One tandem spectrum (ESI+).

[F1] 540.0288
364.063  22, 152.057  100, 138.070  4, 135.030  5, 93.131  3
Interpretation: Tentative composition C11H21N5O14P3+. Likely class: Purine nucleotides. Confidence 0.90. Elutes at 10.5 min. Energy setting: 40.
Annotated peaks: 135.030 = C5H3N4O+; 152.057 = C5H6N5O+

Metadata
Acquired on: Thermo Q Exactive HF-X Orbitrap
Method: data-dependent MS/MS, positive mode
Run type: pooled QC
Sample: chromatography: HILIC; SeQuant ZIC- pHILIC (150 x 2.1mm,5um); material: Brain
Project: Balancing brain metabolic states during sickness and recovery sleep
